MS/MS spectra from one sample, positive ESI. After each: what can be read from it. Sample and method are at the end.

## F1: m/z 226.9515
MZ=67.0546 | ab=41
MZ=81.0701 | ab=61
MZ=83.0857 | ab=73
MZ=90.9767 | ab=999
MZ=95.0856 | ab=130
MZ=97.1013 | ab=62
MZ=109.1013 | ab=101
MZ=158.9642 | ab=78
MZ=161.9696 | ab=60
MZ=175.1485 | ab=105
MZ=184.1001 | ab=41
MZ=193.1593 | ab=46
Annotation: Reads as salt cluster ion (C3HO4F3Na3+). Eluted at 5.6 min.

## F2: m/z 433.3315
MZ=85.0649 | ab=77 | ann=C5H9O+
MZ=95.0858 | ab=46 | ann=C7H11+
MZ=113.0598 | ab=46 | ann=C6H9O2+
MZ=121.1013 | ab=50 | ann=C9H13+
MZ=147.1172 | ab=128 | ann=C11H15+
MZ=150.0585 | ab=61
MZ=159.1171 | ab=71 | ann=C12H15+
MZ=161.1325 | ab=65 | ann=C12H17+
MZ=173.1329 | ab=47 | ann=C13H17+
MZ=179.0376 | ab=102
MZ=196.0641 | ab=70
MZ=255.2108 | ab=517 | ann=C19H27+
MZ=256.2142 | ab=132
MZ=273.2215 | ab=999 | ann=C19H29O+
MZ=274.2249 | ab=181
MZ=357.2791 | ab=55 | ann=C24H37O2+ (C3H8O2 lost)
MZ=358.2415 | ab=41
MZ=415.3210 | ab=211 | ann=C27H43O3+ (H2O lost)
MZ=416.3246 | ab=69
MZ=433.3310 | ab=149 | ann=precursor
Annotation: Tentatively Barbourgenin, CC1C2C(CC3C4CCC5CC(O)CCC5(C)C4CCC32C)OC12CCC(CO)CO2 or a related isomer (C27H44O4, [M+H]+). Eluted at 5.8 min.

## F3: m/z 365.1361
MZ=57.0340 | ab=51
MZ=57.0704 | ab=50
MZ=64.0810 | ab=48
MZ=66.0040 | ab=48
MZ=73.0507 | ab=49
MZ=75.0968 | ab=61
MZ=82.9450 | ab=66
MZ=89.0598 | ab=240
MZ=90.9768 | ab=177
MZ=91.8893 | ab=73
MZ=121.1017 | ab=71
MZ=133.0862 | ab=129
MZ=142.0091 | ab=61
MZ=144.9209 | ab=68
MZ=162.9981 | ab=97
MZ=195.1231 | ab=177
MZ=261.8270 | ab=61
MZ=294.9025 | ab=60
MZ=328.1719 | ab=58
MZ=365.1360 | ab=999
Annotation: Ion formula probably C20H22NaO5+. This scan alone may not settle the call. Eluted at 5.7 min.

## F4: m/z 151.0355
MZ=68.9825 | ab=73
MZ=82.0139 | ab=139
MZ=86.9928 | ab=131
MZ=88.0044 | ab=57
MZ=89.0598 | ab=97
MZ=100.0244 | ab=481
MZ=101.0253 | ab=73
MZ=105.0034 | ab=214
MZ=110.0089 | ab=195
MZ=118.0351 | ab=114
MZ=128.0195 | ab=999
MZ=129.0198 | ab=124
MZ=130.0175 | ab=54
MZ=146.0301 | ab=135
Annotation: Reads as magnesium adduct ion (MgC5H7N2O2+). Eluted at 5.7 min.

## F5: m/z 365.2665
MZ=57.0703 | ab=78 | ann=C4H9+
MZ=62.0587 | ab=38
MZ=67.0546 | ab=58 | ann=C5H7+
MZ=69.0702 | ab=65 | ann=C5H9+
MZ=71.0859 | ab=130 | ann=C5H11+
MZ=71.8847 | ab=39
MZ=78.0511 | ab=40
MZ=83.0855 | ab=53 | ann=C6H11+
MZ=85.0648 | ab=53 | ann=C5H9O+
MZ=85.1013 | ab=81 | ann=C6H13+
MZ=89.0597 | ab=322
MZ=90.9767 | ab=57
MZ=95.0493 | ab=52 | ann=C6H7O+
MZ=105.0701 | ab=57 | ann=C8H9+
MZ=123.0808 | ab=64 | ann=C8H11O+
MZ=127.0883 | ab=40
MZ=133.0863 | ab=132
MZ=149.0962 | ab=50 | ann=C10H13O+
MZ=151.8362 | ab=50
MZ=179.1434 | ab=55 | ann=C12H19O+
MZ=195.1230 | ab=84
MZ=222.8615 | ab=65
MZ=303.2681 | ab=71
MZ=349.2737 | ab=81
MZ=365.2663 | ab=999 | ann=precursor
Annotation: Ion formula probably C20H38NaO4+. This scan alone may not settle the call. Eluted at 5.8 min.

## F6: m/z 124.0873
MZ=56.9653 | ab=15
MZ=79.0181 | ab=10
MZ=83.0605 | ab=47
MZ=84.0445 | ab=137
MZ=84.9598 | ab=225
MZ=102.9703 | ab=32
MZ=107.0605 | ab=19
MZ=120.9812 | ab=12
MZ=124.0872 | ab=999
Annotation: Ion formula probably C6H10N3+. This spectrum alone may not be enough to confirm it. Eluted at 5.8 min.

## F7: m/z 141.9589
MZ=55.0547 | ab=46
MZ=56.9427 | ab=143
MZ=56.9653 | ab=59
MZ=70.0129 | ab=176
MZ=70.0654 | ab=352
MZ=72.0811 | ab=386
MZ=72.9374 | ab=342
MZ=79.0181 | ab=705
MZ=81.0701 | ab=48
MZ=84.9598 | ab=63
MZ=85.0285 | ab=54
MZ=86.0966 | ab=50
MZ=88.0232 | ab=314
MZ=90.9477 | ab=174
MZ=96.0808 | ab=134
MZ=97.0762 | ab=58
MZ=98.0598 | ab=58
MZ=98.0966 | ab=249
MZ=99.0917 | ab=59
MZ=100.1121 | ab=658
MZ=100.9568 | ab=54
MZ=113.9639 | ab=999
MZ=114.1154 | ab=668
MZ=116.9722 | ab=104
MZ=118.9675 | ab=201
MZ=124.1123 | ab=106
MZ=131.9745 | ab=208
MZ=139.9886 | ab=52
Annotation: Precursor loses CO to 113.9639. Formula: undetermined. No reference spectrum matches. Eluted at 5.5 min.

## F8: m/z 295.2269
MZ=55.0548 | ab=120 | ann=C4H7+
MZ=67.0546 | ab=437 | ann=C5H7+
MZ=69.0702 | ab=387 | ann=C5H9+
MZ=71.0858 | ab=119 | ann=C5H11+
MZ=79.0545 | ab=304 | ann=C6H7+
MZ=81.0337 | ab=195 | ann=C5H5O+
MZ=81.0701 | ab=647 | ann=C6H9+
MZ=83.0493 | ab=134 | ann=C5H7O+
MZ=83.0857 | ab=223 | ann=C6H11+
MZ=90.9767 | ab=999
MZ=91.0543 | ab=152 | ann=C7H7+
MZ=93.0700 | ab=514 | ann=C7H9+
MZ=95.0492 | ab=267 | ann=C6H7O+
MZ=95.0856 | ab=416 | ann=C7H11+
MZ=97.1013 | ab=189 | ann=C7H13+
MZ=105.0701 | ab=205 | ann=C8H9+
MZ=107.0857 | ab=407 | ann=C8H11+
MZ=109.1014 | ab=337 | ann=C8H13+
MZ=119.0858 | ab=119 | ann=C9H11+
MZ=121.1015 | ab=252 | ann=C9H13+
MZ=123.1171 | ab=192 | ann=C9H15+
MZ=125.0964 | ab=129 | ann=C8H13O+
MZ=133.1014 | ab=230 | ann=C10H13+
MZ=135.1173 | ab=169 | ann=C10H15+
MZ=147.1171 | ab=214 | ann=C11H15+
MZ=149.1327 | ab=192 | ann=C11H17+
MZ=151.1120 | ab=396 | ann=C10H15O+
MZ=158.9643 | ab=301
MZ=161.1326 | ab=273 | ann=C12H17+
MZ=163.1483 | ab=105 | ann=C12H19+
MZ=173.1328 | ab=116
MZ=261.2213 | ab=142
MZ=277.2164 | ab=841 | ann=C18H29O2+ (H2O lost)
MZ=278.2195 | ab=154
MZ=278.2480 | ab=124
MZ=279.2324 | ab=222
Annotation: Likely formula C18H30O3 ([M+H]+, ion C18H31O3+). Eluted at 5.7 min.

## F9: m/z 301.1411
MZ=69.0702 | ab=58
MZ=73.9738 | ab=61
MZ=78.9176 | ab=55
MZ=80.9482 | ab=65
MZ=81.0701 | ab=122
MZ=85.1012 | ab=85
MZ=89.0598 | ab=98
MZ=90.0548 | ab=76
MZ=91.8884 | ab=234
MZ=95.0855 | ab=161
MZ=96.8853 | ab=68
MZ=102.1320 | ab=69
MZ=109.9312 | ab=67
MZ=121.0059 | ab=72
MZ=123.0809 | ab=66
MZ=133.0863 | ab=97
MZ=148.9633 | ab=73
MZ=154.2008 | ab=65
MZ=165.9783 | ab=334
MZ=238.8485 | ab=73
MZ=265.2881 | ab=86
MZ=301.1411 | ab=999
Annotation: Ion formula probably C16H22NaO4+. This scan alone may not settle the call. Eluted at 5.8 min.

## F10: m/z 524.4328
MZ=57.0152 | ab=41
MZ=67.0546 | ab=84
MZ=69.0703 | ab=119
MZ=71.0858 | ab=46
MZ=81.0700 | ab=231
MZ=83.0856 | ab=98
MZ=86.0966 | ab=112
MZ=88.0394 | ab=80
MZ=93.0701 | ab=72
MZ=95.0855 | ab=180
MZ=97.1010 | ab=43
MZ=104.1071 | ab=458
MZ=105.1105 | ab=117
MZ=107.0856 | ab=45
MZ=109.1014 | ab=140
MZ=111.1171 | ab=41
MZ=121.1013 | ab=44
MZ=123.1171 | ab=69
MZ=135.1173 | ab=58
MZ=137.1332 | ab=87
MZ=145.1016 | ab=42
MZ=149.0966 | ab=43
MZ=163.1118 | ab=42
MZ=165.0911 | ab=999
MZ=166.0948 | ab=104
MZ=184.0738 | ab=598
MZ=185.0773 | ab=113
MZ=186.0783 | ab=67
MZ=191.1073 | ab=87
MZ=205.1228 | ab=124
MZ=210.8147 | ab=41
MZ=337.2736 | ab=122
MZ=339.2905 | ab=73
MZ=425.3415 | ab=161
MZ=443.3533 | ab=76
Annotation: By mass alone: 137.1332 C10H17+, 135.1173 C10H15+, 123.1171 C9H15+, 109.1014 C8H13+, 104.1071 C5H14NO+, 95.0855 C7H11+, 93.0701 C7H9+, 88.0394 C3H6NO2+, 86.0966 C5H12N+, 83.0856 C6H11+, 81.0700 C6H9+, 69.0703 C5H9+, 67.0546 C5H7+. Formula: undetermined. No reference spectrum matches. Eluted at 5.5 min.

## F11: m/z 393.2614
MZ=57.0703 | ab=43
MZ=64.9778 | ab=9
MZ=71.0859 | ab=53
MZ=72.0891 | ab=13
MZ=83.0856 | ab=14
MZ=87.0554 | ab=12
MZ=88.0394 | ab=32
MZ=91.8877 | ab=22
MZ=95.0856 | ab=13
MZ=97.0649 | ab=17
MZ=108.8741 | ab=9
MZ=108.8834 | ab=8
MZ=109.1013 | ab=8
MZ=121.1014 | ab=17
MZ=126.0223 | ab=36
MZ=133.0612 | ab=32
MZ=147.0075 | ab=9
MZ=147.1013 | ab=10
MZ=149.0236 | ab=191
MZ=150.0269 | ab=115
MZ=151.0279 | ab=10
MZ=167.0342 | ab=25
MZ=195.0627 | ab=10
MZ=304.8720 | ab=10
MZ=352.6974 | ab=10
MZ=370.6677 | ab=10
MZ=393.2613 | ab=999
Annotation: Ion formula probably C21H38NaO5+. This ion alone may not settle the call. Eluted at 5.6 min.

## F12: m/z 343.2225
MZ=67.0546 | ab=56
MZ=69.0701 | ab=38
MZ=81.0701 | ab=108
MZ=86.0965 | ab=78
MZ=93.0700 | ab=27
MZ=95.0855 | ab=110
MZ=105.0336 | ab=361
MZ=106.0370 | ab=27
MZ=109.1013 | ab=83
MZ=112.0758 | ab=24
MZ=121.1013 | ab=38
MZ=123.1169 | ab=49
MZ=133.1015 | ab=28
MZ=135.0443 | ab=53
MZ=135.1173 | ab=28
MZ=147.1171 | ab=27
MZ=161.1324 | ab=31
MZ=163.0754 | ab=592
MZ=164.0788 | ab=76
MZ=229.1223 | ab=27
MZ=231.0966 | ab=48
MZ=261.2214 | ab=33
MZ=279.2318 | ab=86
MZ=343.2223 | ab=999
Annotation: By mass alone: 161.1324 C12H17+, 123.1169 C9H15+, 121.1013 C9H13+, 109.1013 C8H13+, 95.0855 C7H11+, 86.0965 C5H12N+, 81.0701 C6H9+, 69.0701 C5H9+, 67.0546 C5H7+. Candidate ion formulas, none certain: C17H31N2O5+ (score 0.47, explains 82%). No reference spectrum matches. Eluted at 5.6 min.

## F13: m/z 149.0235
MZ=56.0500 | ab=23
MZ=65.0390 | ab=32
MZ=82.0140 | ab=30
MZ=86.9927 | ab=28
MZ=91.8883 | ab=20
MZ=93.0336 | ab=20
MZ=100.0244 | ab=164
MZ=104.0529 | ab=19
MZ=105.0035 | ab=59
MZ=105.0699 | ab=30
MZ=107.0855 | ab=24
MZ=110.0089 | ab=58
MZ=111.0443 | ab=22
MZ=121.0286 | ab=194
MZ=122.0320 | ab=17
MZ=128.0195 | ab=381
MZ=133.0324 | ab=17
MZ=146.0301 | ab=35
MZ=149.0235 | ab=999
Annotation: Ion formula C8H5O3+; adduct and structure open. This scan alone may not settle the call. Eluted at 5.8 min.

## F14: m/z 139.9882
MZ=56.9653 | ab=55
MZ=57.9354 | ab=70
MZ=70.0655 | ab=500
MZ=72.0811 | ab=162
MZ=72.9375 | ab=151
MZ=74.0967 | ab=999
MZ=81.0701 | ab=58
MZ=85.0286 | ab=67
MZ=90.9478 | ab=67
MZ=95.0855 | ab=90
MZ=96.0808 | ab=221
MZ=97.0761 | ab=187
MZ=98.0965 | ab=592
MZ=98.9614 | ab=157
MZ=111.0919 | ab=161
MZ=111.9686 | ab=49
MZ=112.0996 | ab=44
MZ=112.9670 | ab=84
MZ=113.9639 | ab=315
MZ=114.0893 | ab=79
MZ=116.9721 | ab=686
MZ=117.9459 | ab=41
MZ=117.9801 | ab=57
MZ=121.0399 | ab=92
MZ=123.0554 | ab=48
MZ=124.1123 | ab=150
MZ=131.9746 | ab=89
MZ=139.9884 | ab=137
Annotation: Reads as inorganic or metal-containing ion. This scan alone may not settle the call. Eluted at 5.8 min.

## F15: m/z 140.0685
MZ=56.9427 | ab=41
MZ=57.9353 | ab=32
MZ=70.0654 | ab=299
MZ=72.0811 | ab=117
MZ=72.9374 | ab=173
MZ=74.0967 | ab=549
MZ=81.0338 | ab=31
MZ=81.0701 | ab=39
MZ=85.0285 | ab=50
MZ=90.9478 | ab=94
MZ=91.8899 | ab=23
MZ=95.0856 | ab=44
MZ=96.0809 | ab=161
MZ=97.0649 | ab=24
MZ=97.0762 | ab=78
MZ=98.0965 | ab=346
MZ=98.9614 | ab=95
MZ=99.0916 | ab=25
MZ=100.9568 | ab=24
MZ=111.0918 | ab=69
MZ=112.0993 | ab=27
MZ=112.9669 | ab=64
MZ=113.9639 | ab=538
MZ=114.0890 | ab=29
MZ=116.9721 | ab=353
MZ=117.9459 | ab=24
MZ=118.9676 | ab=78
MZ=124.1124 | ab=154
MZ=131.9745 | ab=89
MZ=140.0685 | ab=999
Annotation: By mass alone: 72.0811 C4H10N+, 70.0654 C4H8N+. Formula: undetermined. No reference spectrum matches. Eluted at 5.6 min.

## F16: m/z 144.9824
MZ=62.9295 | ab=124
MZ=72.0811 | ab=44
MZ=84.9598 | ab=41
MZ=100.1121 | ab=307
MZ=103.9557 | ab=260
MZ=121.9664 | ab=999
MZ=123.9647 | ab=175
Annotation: Reads as inorganic or metal-containing ion. Eluted at 5.8 min.
